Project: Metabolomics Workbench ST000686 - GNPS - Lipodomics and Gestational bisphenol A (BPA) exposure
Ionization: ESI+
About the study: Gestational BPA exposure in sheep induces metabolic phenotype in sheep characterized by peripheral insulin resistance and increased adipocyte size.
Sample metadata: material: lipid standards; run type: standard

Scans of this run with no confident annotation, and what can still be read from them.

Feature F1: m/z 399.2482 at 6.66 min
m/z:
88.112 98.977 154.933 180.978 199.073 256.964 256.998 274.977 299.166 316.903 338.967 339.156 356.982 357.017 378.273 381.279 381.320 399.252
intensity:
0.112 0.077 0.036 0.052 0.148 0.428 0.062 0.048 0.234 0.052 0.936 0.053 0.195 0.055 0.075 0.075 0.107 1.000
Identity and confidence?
Ion formula probably C18H40O7P+.

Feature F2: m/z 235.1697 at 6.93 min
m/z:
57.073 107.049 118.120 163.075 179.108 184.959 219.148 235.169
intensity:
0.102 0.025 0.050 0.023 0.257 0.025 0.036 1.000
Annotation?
Tentatively 3,5-Ditert-butyl-4-hydroxybenzaldehyde, CC(C)(C)c1cc(C=O)cc(C(C)(C)C)c1O or a related isomer (C15H22O2, [M+H]+). (p = 0.57).
Peak formulas, by exact mass: 235.169 = C15H23O2+ (precursor); 179.108 = C11H15O2+ (loss of C4H8); 163.075 = C10H11O2+ (loss of C5H12); 107.049 = C7H7O+ (loss of C8H16O)
Candidates for C15H22O2 [M+H]+, with the chance of each: 3,5-Ditert-butyl-4-hydroxybenzaldehyde, CC(C)(C)c1cc(C=O)cc(C(C)(C)C)c1O, p=36%; 3,5-Di-tert-butylsalicylaldehyde, CC(C)(C)c1cc(C=O)c(O)c(C(C)(C)C)c1, p=20%; not listed, p=44%

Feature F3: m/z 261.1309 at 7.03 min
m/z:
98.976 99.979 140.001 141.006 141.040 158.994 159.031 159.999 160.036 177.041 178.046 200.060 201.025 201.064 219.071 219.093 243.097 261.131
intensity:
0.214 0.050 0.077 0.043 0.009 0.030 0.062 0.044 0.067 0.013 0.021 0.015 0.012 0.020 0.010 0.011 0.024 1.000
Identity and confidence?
Likely calcium adduct ion: CaC10H25N2OS+. (p = 0.51)

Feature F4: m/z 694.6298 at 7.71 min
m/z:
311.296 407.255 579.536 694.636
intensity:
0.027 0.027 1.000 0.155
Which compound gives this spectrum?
Ion formula probably C43H84NO5+. (p = 0.70).
Peak formulas, by exact mass: 694.636 = C43H84NO5+ (precursor); 579.536 = C37H71O4+ (loss of C6H13NO)

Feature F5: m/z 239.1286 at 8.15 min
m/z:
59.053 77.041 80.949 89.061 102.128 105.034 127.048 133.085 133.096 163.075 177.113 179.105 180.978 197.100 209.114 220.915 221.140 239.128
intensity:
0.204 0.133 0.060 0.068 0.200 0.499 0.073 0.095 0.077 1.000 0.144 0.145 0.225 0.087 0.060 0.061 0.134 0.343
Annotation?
C13H19O4+; most likely C13H18O4 as [M+H]+. No structure assigned. (p = 0.90).
Peak formulas, by exact mass: 239.128 = C13H19O4+ (precursor); 163.075 = C10H11O2+ (loss of C3H8O2); 133.085 = C6H13O3+ (loss of C7H6O); 105.034 = C7H5O+ (loss of C6H14O3); 89.061 = C4H9O2+ (loss of C9H10O2)
Candidates for C13H18O4 [M+H]+, with the chance of each: 1-(2-hydroxypropoxy)propan-2-yl benzoate, CC(O)COCC(C)OC(=O)c1ccccc1, p=15%; 1-(1-hydroxypropan-2-yloxy)propan-2-yl benzoate, CC(CO)OCC(C)OC(=O)c1ccccc1, p=9%; 2-(2-hydroxypropoxy)propyl benzoate, CC(O)COC(C)COC(=O)c1ccccc1, p=4%; not listed, p=72%

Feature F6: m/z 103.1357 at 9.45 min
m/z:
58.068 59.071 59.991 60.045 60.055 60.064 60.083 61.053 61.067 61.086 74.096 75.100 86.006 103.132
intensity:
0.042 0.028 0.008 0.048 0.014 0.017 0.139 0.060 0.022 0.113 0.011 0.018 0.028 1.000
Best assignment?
Low-mass fragments fit 74.096 C4H12N+.

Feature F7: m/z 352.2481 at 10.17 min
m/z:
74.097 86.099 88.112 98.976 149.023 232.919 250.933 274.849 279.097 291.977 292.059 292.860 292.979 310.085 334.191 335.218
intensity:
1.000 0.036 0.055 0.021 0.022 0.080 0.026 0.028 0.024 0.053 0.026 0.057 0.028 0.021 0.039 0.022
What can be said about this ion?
Ranked ion formulas (unconfirmed): C20H34NO4+ (score 0.20, explains 35%). Low-mass fragments fit 88.112 C5H14N+, 74.097 C4H12N+.

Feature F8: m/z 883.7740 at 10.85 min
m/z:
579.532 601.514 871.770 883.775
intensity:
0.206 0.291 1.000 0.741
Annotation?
Ion formula probably C55H104NaO6+.
Peak formulas, by exact mass: 883.775 = C55H104NaO6+ (precursor); 601.514 = C37H70NaO4+

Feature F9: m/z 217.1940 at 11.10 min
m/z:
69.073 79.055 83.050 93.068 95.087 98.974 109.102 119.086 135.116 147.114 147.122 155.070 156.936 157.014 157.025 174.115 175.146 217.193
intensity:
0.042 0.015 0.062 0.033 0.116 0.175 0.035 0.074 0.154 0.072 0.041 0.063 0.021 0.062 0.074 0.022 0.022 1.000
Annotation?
Mass differences fit C3H6 to 175.146. Low-mass fragments fit 119.086 C9H11+, 109.102 C8H13+, 95.087 C7H11+, 79.055 C6H7+.

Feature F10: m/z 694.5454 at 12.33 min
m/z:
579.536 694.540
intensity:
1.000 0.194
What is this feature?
Ion formula probably C37H77NO8P+. This ion alone may not settle the call.
